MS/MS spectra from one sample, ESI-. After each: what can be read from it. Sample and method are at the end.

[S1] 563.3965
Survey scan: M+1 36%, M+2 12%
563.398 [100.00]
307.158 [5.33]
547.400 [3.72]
Tentative composition C33H55O7-. Another ion of the same compound would help confirm this. RT 0.4 min. Collision energy 30.

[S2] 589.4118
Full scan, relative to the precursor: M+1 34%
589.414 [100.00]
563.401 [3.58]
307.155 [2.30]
Tentative composition C35H57O7-. A better scan would help confirm this. RT 0.4 min. Collision energy 30.

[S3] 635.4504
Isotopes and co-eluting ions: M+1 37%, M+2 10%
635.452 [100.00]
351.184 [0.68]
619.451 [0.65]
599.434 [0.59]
Tentative composition C37H63O8-. Confidence 0.83. RT 0.4 min. Collision energy 30.
Peaks: 351.184 = C19H27O6-; 599.434 = C37H59O6- (2 H2O lost); 635.452 = precursor
Candidates for C35H60O6 [M+CH3COO]-, with the chance of each: Daucosterol, CCC(CCC(C)C1CCC2C3CC=C4CC(OC5OC(CO)C(O)C(O)C5O)CCC4(C)C3CCC12C)C(C)C 30%; other 70%

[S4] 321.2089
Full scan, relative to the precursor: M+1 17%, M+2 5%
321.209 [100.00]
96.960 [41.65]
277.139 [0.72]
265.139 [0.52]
Likely formula C16H34O4S ([M-H]-, ion C16H33O4S-). Class: Organic sulfuric acids and derivatives. Confidence 0.79. RT 0.4 min. Collision energy 30.
Peaks: 96.960 = HO4S-; 321.209 = precursor
Candidates for C16H34O4S [M-H]-, with the chance of each: Hexadecyl sulfate, CCCCCCCCCCCCCCCCOS(=O)(=O)O 29%; 7-methylpentadecyl hydrogen sulfate, CCCCCCCCC(C)CCCCCCOS(=O)(=O)O 8%; 2-hexyldecyl hydrogen sulfate, CCCCCCCCC(CCCCCC)COS(=O)(=O)O 8%; hexadecan-2-yl hydrogen sulfate, CCCCCCCCCCCCCCC(C)OS(=O)(=O)O 7%; hexadecan-8-yl hydrogen sulfate, CCCCCCCCC(CCCCCCC)OS(=O)(=O)O 6%; other 42%

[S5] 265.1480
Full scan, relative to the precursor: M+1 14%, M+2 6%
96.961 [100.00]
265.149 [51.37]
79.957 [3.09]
Likely Dodecyl sulfate, CCCCCCCCCCCCOS(=O)(=O)O or a close isomer (C12H26O4S, [M-H]-). Class: Organic sulfuric acids and derivatives. Confidence 0.81. RT 0.4 min. Collision energy 30.
Peaks: 96.961 = HO4S-; 265.149 = precursor
Candidates for C12H26O4S [M-H]-, with the chance of each: Dodecyl sulfate, CCCCCCCCCCCCOS(=O)(=O)O 81%; other 19%

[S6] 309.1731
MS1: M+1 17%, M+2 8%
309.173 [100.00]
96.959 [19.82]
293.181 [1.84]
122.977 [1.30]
Likely formula C14H30O5S ([M-H]-, ion C14H29O5S-). Class: Organic sulfuric acids and derivatives. Confidence 0.86. RT 0.4 min. Collision energy 30.
Peaks: 96.959 = HO4S-; 122.977 = C2H3O4S-; 309.173 = precursor
Candidates for C14H30O5S [M-H]-, with the chance of each: C12-ae1s (tentative), CCCCCCCCCCCCOCCOS(=O)(=O)O 15%; 2-hydroxytetradecyl hydrogen sulfate, CCCCCCCCCCCCC(O)COS(=O)(=O)O 3%; other 82%

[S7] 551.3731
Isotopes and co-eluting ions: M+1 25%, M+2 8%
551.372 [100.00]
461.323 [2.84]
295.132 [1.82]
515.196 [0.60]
Tentative composition C33H52NaO5-. Another ion of the same compound would help confirm this. Confidence 0.86. RT 0.4 min. Collision energy 30.

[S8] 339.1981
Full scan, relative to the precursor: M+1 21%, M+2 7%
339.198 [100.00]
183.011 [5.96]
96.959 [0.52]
Tentative composition C19H31O3S-. Confidence 0.54. RT 0.5 min. Collision energy 30.
Peaks: 183.011 = C8H7O3S-; 339.198 = precursor

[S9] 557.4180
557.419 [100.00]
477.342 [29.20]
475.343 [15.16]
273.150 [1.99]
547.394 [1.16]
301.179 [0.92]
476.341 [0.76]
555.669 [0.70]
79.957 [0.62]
Tentative composition C35H57O5-. Another ion of the same compound would help confirm this. The spectrum may be mixed. RT 0.5 min. Collision energy 30.

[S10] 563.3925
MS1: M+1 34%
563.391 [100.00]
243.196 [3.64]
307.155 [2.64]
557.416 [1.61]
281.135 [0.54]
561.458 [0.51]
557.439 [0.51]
Tentative composition C33H55O7-. Another ion of the same compound would help confirm this. Confidence 0.72. RT 0.5 min. Collision energy 30.
Peaks: 243.196 = C14H27O3-; 281.135 = C22H17-; 307.155 = C17H23O5-; 563.391 = precursor

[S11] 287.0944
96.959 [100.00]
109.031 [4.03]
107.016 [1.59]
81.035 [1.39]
Likely formula C13H20O5S ([M-H]-, ion C13H19O5S-). Confidence 0.76. RT 0.5 min. Collision energy 30.
Peaks: 96.959 = HO4S-; 109.031 = C3H9O2S-

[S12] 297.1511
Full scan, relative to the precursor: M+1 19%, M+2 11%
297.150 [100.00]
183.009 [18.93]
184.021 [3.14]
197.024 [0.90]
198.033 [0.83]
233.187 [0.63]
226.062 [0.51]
Ion formula C16H25O3S-; adduct and structure open. A better scan would help confirm this. RT 0.5 min. Collision energy 30.

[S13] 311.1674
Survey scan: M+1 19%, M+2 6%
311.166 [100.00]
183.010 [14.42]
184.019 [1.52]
[M-H]- of C17H28O3S; a weak lead is 4-undecan-3-ylbenzenesulfonic acid, CCCCCCCCC(CC)c1ccc(S(=O)(=O)O)cc1 or something close to it. Class: Benzene and substituted derivatives. Confidence 0.51. RT 0.5 min. Collision energy 30.
Peaks: 183.010 = C8H7O3S-; 311.166 = precursor
Candidates for C17H28O3S [M-H]-, with the chance of each: 4-undecan-2-ylbenzenesulfonic acid, CCCCCCCCCC(C)c1ccc(S(=O)(=O)O)cc1 14%; 4-undecan-3-ylbenzenesulfonic acid, CCCCCCCCC(CC)c1ccc(S(=O)(=O)O)cc1 5%; C11-LAS, CCCCCCC(CCCC)c1ccc(S(=O)(=O)O)cc1 4%; other 77%

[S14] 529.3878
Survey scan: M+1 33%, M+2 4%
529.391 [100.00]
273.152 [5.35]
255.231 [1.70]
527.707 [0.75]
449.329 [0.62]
Tentative composition C30H57O5S-. Confidence 0.57. RT 0.5 min. Collision energy 30.
Peaks: 255.231 = C16H31O2-; 449.329 = C24H49O5S- (C6H8 lost); 529.391 = precursor

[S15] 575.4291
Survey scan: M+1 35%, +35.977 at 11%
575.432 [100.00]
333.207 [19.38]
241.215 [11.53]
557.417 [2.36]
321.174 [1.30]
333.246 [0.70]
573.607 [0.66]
Tentative composition C35H59O6-. A better scan would help confirm this. Confidence 0.86. RT 0.5 min. Collision energy 30.
Peaks: 241.215 = C15H29O2-; 333.207 = C20H29O4-; 557.417 = C35H57O5- (H2O lost); 575.432 = precursor

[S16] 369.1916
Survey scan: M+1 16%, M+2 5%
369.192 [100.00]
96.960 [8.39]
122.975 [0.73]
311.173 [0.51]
Tentative composition C16H33O7S-. Confidence 0.51. RT 0.5 min. Collision energy 30.
Peaks: 96.960 = HO4S-; 122.975 = C2H3O4S-; 369.192 = precursor
Candidates for C16H34O7S [M-H]-, with the chance of each: 2-[2-(2-decoxyethoxy)ethoxy]ethyl hydrogen sulfate, CCCCCCCCCCOCCOCCOCCOS(=O)(=O)O 28%; other 72%

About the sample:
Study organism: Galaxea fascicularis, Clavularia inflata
Mass spectrometer: ABI Sciex 6600 TripleTOF
Sample metadata: method: HILIC, negative mode; time: 72 h; material: whole coral holobiont; treatment: heat stress (33 °C); chromatography: HILIC; ACQUITY UPLC BEH Amide (100 x 2.1mm,1.7um)
Study: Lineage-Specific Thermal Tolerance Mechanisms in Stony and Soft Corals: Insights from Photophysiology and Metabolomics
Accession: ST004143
